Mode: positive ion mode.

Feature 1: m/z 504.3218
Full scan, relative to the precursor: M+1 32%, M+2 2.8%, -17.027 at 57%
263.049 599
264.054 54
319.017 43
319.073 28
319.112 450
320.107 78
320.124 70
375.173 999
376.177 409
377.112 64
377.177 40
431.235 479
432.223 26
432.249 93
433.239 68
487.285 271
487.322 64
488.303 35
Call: Best ion formula, uncertain: C29H47NO4P+. Elutes at 1.8 min. Collision energy 20.
Chance of each structure for C29H43O4P [M+NH4]+: CC(C)(C)c1cc2c(c(C(C)(C)C)c1)OP(=O)(O)Oc1c(cc(C(C)(C)C)cc1C(C)(C)C)C2, p=49%; other, p=51%
Peak assignments: 319.112 = C17H20O4P+ (loss of C12H27N); 320.107 = C16H19NO4P+ (loss of C13H28); 375.173 = C21H28O4P+ (loss of C8H19N); 431.235 = C25H36O4P+ (loss of C4H11N)

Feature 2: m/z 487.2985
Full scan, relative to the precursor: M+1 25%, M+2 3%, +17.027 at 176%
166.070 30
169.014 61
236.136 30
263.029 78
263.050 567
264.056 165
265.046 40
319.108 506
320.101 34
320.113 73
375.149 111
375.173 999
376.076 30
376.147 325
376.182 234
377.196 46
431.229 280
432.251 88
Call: Tentatively CC(C)(C)c1cc2c(c(C(C)(C)C)c1)OP(=O)(O)Oc1c(cc(C(C)(C)C)cc1C(C)(C)C)C2 (C29H43O4P, [M+H]+). Elutes at 1.8 min. Collision energy 20.
Chance of each structure for C29H43O4P [M+H]+: CC(C)(C)c1cc2c(c(C(C)(C)C)c1)OP(=O)(O)Oc1c(cc(C(C)(C)C)cc1C(C)(C)C)C2, p=55%; other, p=45%
Peak assignments: 319.108 = C17H20O4P+ (loss of C12H24); 375.173 = C21H28O4P+ (loss of C8H16); 376.182 = C21H29O4P+•

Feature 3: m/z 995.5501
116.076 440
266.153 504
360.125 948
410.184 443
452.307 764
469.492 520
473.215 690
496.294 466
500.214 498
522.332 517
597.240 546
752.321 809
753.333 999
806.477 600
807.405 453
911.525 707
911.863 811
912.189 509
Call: Reads as multiply charged ion. This ion alone may not settle the call. The spectrum may be mixed. Elutes at 1.8 min. Collision energy 20.

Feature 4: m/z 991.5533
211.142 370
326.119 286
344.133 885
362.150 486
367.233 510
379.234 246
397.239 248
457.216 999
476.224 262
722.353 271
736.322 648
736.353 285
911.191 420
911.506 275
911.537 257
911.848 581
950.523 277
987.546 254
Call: Reads as multiply charged ion. This ion alone may not settle the call. The spectrum may be mixed. Elutes at 2.0 min. Collision energy 20.

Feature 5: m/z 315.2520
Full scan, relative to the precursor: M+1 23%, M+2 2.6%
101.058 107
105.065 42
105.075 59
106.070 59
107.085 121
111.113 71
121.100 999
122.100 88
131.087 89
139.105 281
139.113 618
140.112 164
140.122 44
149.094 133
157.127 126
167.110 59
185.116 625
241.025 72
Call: Tentatively Dibutyl sebacate, CCCCOC(=O)CCCCCCCCC(=O)OCCCC or a related isomer (C18H34O4, [M+H]+). Likely class: Fatty Acyls. Elutes at 2.3 min. Collision energy 20.
Chance of each structure for C18H34O4 [M+H]+: Dibutyl sebacate, CCCCOC(=O)CCCCCCCCC(=O)OCCCC, p=34%; bis(2-methylpropyl) decanedioate, CC(C)COC(=O)CCCCCCCCC(=O)OCC(C)C, p=10%; 10-octoxy-10-oxodecanoic acid, CCCCCCCCOC(=O)CCCCCCCCC(=O)O, p=3%; other, p=53%
Peak assignments: 107.085 = C8H11+; 121.100 = C9H13+ (loss of C9H22O4); 131.087 = C10H11+ (loss of C8H24O4); 139.113 = C9H15O+ (loss of C9H20O3)

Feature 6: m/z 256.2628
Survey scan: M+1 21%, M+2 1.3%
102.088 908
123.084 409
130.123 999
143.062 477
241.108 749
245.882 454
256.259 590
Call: Best ion formula, uncertain: C16H34NO+. Elutes at 2.4 min. Collision energy 20.

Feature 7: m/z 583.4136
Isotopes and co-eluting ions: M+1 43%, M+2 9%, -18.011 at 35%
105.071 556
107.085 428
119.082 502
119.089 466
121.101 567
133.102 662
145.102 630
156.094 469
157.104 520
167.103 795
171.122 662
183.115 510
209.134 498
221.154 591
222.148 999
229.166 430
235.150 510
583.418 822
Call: Best ion formula, uncertain: C40H55O3+. Elutes at 2.5 min. Collision energy 20.

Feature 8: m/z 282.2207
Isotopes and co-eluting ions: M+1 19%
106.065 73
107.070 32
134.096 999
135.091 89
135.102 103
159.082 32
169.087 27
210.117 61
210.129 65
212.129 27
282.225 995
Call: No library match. Candidate ion formulas, none certain: C20H28N+ (44% of fragment height). If right, neutral C20H27N, [M+H]+. Under C20H28N+: fragments: 210.129 C15H16N+, 134.096 C9H12N+, 106.065 C7H8N+. Elutes at 2.7 min. Collision energy 20.

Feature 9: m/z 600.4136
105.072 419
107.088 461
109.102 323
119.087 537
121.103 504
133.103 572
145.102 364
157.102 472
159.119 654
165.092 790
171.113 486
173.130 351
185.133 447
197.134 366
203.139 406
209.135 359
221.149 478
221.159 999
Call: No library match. No formula scored well. Low-mass fragments fit 157.102 C12H13+, 145.102 C11H13+. Elutes at 2.7 min. Collision energy 20.

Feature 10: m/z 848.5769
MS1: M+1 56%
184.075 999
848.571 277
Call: Probably PC 40:7;O, C48H82NO9P, as [M+H]+. This scan alone may not settle the call. Elutes at 2.9 min. Collision energy 20.
Peak assignments: 184.075 = C12H10NO+; 848.571 = precursor

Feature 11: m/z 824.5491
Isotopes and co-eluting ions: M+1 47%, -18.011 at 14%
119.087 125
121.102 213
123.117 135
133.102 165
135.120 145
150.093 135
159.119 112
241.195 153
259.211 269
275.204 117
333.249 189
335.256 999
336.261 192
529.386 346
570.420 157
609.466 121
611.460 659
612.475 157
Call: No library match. No formula scored well. Low-mass fragments fit 133.102 C10H13+, 123.117 C9H15+, 121.102 C9H13+. Elutes at 3.0 min. Collision energy 20.

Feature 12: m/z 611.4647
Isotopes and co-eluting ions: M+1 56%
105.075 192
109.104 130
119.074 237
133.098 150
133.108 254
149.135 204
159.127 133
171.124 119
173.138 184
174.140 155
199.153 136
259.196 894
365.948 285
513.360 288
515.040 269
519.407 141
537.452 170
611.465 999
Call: Best ion formula, uncertain: C39H63O5+. This scan alone may not settle the call. Much of the strong signal is not assigned to this ion. Elutes at 3.0 min. Collision energy 20.

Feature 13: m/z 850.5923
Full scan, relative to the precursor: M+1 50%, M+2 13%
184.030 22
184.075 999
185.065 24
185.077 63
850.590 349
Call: Likely formula C48H84NO9P ([M+H]+, ion C48H85NO9P+). Likely class: Glycerophospholipids. Elutes at 3.1 min. Collision energy 20.
Peak assignments: 184.075 = C12H10NO+; 850.590 = precursor

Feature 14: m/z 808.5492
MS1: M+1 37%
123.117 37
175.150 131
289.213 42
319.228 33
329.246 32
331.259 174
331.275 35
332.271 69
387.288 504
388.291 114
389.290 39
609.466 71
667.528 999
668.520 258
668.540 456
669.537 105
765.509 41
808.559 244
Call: Best ion formula, uncertain: C45H79NO9P+. Elutes at 3.1 min. Collision energy 20.

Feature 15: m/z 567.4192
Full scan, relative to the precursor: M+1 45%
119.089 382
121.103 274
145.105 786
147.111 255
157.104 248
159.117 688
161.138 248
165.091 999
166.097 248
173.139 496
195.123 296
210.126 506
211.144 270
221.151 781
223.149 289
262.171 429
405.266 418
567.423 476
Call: Ion formula C40H55O2+; adduct and structure open. This ion alone may not settle the call. Much of the strong signal is not assigned to this ion. Elutes at 3.1 min. Collision energy 20.

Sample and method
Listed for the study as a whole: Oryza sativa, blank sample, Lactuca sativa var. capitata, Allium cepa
Acquired on: Waters Xevo G2 Q-Tof
Sample: organism: Helianthus annuus; tissue: leaf, stem; growth med: soil (promix and vermiculite)
Title: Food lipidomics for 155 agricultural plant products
